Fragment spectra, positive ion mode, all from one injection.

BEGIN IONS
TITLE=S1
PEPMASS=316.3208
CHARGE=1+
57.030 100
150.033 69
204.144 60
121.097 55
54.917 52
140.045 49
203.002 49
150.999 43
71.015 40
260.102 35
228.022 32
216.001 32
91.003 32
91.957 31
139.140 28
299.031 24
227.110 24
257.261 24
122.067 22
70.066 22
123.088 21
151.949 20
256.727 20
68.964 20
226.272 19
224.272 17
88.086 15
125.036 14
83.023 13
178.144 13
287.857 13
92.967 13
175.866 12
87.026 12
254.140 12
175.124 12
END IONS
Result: Ion formula probably C19H42NO2+. Some main peaks are unassigned, so the spectrum may be mixed. Retention time: 57.5 min.

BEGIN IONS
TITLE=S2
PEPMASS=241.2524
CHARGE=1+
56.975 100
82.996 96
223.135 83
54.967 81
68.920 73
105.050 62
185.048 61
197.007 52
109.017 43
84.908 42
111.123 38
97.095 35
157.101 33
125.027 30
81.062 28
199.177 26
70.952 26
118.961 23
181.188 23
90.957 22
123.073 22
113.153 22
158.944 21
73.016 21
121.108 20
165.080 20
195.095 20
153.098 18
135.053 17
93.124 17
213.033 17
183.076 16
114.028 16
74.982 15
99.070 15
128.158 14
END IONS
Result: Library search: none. No confident formula. Retention time: 57.5 min.

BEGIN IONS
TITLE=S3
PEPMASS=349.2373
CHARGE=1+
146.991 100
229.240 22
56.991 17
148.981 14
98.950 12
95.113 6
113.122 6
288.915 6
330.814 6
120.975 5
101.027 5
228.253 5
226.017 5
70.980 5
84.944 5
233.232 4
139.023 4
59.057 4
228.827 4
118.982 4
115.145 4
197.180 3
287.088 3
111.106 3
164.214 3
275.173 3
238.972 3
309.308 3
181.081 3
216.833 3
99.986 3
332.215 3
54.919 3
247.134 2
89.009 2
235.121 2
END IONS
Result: Ion formula probably C21H33O4+. A better scan would help confirm this. Some main peaks are unassigned, so the spectrum may be mixed. Retention time: 57.5 min.

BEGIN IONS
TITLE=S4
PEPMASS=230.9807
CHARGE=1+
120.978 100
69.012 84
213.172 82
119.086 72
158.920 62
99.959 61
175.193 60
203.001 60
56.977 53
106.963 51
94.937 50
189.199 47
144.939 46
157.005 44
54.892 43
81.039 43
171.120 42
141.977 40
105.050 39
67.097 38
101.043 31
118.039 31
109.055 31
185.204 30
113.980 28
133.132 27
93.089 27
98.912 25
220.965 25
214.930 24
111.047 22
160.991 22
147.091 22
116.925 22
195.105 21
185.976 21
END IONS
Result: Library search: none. No confident formula. Retention time: 57.5 min.

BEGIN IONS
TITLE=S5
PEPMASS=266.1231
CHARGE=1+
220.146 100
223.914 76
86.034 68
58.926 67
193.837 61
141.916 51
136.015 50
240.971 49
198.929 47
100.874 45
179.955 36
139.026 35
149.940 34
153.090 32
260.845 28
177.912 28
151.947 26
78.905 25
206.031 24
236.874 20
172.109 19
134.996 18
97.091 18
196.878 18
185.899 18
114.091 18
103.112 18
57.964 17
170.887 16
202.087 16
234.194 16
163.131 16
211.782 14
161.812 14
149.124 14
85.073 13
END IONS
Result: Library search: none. No confident formula. Retention time: 57.5 min.

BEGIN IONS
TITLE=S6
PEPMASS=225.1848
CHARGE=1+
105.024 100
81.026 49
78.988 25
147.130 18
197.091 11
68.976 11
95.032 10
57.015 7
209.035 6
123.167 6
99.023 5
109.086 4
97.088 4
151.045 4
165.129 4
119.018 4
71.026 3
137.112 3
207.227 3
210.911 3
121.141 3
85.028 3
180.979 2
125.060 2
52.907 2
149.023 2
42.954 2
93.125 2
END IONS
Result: The ion is C14H25O2+. A better scan would help confirm this. Retention time: 57.5 min.

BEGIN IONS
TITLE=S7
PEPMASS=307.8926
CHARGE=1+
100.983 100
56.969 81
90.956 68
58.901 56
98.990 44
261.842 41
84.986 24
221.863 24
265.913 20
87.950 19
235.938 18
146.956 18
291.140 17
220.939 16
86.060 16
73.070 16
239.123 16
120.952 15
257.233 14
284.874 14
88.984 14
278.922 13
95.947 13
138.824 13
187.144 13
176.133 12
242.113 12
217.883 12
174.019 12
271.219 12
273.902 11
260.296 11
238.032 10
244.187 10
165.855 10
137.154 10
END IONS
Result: Reads as inorganic or metal-containing ion. (p = 0.65). Retention time: 57.5 min.

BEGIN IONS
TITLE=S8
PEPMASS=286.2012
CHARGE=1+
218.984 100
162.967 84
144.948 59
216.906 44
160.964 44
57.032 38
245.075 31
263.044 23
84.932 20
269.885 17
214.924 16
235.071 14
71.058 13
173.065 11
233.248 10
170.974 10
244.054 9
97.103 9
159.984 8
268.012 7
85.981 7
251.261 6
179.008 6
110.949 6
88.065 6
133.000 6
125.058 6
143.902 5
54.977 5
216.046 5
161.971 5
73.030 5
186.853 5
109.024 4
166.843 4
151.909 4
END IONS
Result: Ion formula probably C15H28NO4+. Some main peaks are unassigned, so the spectrum may be mixed. Retention time: 57.5 min.

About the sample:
Sample origin: Homo sapiens
MS platform: Orbitrap Eclipse
Preparation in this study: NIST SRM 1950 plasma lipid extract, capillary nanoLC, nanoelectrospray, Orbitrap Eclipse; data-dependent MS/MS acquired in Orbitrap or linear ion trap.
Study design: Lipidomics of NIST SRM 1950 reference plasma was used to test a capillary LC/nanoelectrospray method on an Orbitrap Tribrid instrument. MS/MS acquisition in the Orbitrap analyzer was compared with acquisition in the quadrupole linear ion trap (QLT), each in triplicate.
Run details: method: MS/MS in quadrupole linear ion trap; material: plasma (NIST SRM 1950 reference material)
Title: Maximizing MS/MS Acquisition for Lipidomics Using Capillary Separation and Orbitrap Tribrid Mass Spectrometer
